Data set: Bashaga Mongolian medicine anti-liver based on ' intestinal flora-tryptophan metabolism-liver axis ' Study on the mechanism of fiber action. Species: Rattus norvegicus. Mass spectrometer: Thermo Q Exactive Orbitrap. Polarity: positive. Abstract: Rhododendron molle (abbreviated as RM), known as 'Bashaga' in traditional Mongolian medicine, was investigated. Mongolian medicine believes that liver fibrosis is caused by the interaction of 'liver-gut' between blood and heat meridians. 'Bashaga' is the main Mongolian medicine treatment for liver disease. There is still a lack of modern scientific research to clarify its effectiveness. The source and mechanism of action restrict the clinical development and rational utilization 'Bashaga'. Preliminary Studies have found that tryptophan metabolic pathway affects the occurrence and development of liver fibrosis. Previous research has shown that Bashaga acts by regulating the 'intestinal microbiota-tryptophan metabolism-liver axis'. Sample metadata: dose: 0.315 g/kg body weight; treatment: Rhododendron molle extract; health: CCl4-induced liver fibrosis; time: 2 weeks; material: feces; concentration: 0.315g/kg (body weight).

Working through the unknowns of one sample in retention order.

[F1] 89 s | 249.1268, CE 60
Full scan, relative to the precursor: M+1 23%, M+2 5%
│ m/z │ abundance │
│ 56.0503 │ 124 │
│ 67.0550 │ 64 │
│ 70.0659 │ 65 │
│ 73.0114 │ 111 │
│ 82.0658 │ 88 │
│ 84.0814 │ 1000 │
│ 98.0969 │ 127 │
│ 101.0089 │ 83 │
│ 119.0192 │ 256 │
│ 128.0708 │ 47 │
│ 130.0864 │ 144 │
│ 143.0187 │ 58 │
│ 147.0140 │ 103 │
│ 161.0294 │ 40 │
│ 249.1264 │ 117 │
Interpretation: Tentative formulas, best first: C10H21N2O3S+ (50% of fragment height). If right, neutral C10H20N2O3S, [M+H]+. Under C10H21N2O3S+: assigned ions: 130.0864 C6H12NO2+, 128.0708 C6H10NO2+, 98.0969 C6H12N+, 84.0814 C5H10N+, 82.0658 C5H8N+, 73.0114 C3H5S+, 70.0659 C4H8N+, 67.0550 C5H7+, 56.0503 C3H6N+.

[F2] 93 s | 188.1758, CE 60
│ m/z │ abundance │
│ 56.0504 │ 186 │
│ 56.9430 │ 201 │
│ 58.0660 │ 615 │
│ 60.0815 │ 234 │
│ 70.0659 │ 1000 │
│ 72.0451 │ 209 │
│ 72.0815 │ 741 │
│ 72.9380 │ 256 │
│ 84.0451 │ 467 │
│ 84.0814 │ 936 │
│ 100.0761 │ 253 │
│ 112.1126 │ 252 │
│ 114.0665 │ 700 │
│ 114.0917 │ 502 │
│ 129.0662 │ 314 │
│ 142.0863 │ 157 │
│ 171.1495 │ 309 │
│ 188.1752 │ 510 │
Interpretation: Ion C9H22N3O+, likely [M+H]+ of C9H21N3O; structure open. Estimated probability 0.82. The spectrum may be mixed.
Assigned peaks: 56.0504 = C3H6N+; 58.0660 = C3H8N+; 60.0815 = C3H10N+; 70.0659 = C4H8N+; 72.0451 = C3H6NO+; 72.0815 = C4H10N+; 84.0451 = C4H6NO+; 84.0814 = C5H10N+; 100.0761 = C5H10NO+ (loss of C4H12N2); 112.1126 = C7H14N+ (loss of C2H8N2O); 114.0917 = C6H12NO+ (loss of C3H10N2); 171.1495 = C9H19N2O+ (loss of NH3); 188.1752 = C9H22N3O+ (precursor)
Possible structures for C9H21N3O [M+H]+ (probability): N8-Acetylspermidine, CC(=O)NCCCCNCCCN (13%); N1-Acetylspermidine, CC(=O)NCCCNCCCCN (9%); none of these (78%)

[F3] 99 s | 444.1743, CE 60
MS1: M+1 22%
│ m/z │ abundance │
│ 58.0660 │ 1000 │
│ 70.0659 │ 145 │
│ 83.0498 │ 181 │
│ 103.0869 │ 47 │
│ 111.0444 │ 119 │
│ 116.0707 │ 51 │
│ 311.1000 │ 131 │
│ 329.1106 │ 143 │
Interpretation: By mass alone: 116.0707 C5H10NO2+, 111.0444 C6H7O2+, 83.0498 C5H7O+, 70.0659 C4H8N+.

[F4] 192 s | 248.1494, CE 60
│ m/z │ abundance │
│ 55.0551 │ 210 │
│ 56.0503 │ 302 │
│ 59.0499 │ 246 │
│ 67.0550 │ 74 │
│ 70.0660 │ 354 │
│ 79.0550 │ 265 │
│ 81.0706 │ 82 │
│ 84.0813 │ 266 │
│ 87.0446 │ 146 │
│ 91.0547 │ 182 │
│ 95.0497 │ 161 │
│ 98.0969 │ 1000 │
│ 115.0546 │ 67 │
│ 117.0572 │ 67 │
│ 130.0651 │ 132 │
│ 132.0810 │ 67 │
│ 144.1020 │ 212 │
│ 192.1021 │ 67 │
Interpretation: Ion C11H22NO5+, likely [M+H]+ of C11H21NO5; structure open. Estimated probability 0.83.
Assigned peaks: 55.0551 = C4H7+; 56.0503 = C3H6N+; 59.0499 = C3H7O+; 67.0550 = C5H7+; 70.0660 = C4H8N+; 79.0550 = C6H7+; 81.0706 = C6H9+; 84.0813 = C5H10N+; 87.0446 = C4H7O2+; 91.0547 = C7H7+; 95.0497 = C6H7O+; 98.0969 = C6H12N+; 115.0546 = C9H7+; 130.0651 = C9H8N+; 132.0810 = C9H10N+; 144.1020 = C7H14NO2+

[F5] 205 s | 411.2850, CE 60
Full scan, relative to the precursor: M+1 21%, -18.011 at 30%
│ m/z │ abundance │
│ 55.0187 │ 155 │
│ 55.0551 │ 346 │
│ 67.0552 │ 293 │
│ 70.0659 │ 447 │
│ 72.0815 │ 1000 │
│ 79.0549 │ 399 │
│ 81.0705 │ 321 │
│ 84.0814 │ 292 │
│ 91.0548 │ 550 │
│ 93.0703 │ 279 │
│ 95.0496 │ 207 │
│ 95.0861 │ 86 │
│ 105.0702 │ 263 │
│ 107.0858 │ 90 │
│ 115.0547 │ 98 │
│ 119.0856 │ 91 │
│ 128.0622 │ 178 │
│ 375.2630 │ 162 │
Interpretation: Ion C22H39N2O5+, likely [M+H]+ of C22H38N2O5; structure open. Estimated probability 0.73.
Assigned peaks: 55.0187 = C3H3O+; 55.0551 = C4H7+; 67.0552 = C5H7+; 70.0659 = C4H8N+; 72.0815 = C4H10N+; 79.0549 = C6H7+; 81.0705 = C6H9+; 84.0814 = C5H10N+; 91.0548 = C7H7+; 93.0703 = C7H9+; 95.0496 = C6H7O+; 95.0861 = C7H11+; 105.0702 = C8H9+; 107.0858 = C8H11+; 115.0547 = C9H7+; 119.0856 = C9H11+; 128.0622 = C10H8+•

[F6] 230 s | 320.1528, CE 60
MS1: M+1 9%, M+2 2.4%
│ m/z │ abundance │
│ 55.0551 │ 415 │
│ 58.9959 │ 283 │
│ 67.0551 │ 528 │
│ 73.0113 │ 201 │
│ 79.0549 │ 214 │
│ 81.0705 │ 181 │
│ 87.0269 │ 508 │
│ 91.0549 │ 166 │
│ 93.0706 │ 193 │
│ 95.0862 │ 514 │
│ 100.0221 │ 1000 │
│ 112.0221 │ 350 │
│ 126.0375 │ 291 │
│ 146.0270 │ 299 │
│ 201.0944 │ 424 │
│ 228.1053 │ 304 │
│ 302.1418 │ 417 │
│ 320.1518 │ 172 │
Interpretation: Tentative composition C14H26NO5S+. Estimated probability 0.52.
Assigned peaks: 55.0551 = C4H7+; 58.9959 = C2H3S+; 67.0551 = C5H7+; 73.0113 = C3H5S+; 79.0549 = C6H7+; 81.0705 = C6H9+; 87.0269 = C4H7S+; 91.0549 = C7H7+; 93.0706 = C7H9+; 95.0862 = C7H11+; 100.0221 = C4H6NS+; 112.0221 = C5H6NS+; 126.0375 = C6H8NS+; 146.0270 = C5H8NO2S+; 201.0944 = C10H17O2S+; 228.1053 = C11H18NO2S+ (loss of C3H8O3); 320.1518 = C14H26NO5S+ (precursor)

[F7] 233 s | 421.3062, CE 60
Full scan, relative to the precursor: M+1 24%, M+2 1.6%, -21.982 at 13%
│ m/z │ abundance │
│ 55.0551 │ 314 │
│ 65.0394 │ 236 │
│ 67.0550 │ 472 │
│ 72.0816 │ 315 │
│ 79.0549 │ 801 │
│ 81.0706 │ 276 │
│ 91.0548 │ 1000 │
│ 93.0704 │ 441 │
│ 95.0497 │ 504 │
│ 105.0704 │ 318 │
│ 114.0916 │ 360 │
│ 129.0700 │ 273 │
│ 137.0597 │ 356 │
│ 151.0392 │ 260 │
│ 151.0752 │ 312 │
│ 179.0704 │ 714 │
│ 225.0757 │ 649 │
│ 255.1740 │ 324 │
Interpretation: By mass alone: 151.0392 C8H7O3+, 129.0700 C10H9+, 114.0916 C6H12NO+, 105.0704 C8H9+, 95.0497 C6H7O+, 93.0704 C7H9+, 91.0548 C7H7+, 81.0706 C6H9+, 79.0549 C6H7+.

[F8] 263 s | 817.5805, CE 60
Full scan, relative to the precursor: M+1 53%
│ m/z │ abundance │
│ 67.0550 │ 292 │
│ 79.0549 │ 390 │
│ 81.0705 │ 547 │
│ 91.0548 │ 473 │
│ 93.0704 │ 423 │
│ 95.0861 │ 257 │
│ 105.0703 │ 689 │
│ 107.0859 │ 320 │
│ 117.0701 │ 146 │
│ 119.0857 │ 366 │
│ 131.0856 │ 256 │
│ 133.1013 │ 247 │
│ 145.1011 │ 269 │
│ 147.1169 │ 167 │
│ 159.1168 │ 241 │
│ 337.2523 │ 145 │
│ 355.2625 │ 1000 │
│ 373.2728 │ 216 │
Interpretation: Composition C48H81O10+; not identified further. Estimated probability 0.95.
Assigned peaks: 67.0550 = C5H7+; 79.0549 = C6H7+; 81.0705 = C6H9+; 91.0548 = C7H7+; 93.0704 = C7H9+; 95.0861 = C7H11+; 105.0703 = C8H9+; 107.0859 = C8H11+; 117.0701 = C9H9+; 119.0857 = C9H11+; 131.0856 = C10H11+; 133.1013 = C10H13+; 145.1011 = C11H13+; 147.1169 = C11H15+; 159.1168 = C12H15+
Possible structures for C24H40O5 [2M+H]+ (probability): cholic acid, CC(CCC(=O)O)C1CCC2C3C(O)CC4CC(O)CCC4(C)C3CC(O)C12C (17%); 1,3,12-Trihydroxycholan-24-oic acid, CC(CCC(=O)O)C1CCC2C3CCC4CC(O)CC(O)C4(C)C3CC(O)C12C (11%); 6a,12a-Dihydroxylithocholic acid, CC(CCC(=O)O)C1CCC2C3CC(O)C4CC(O)CCC4(C)C3CC(O)C12C (8%); Cygnocholic acid, CC(CCC(=O)O)C1CC(O)C2C3C(O)CC4CC(O)CCC4(C)C3CCC12C (7%); 1beta,3alpha,7alpha-Trihydroxy-5beta-cholan-24-oic Acid, CC(CCC(=O)O)C1CCC2C3C(O)CC4CC(O)CC(O)C4(C)C3CCC12C (7%); none of these (50%)
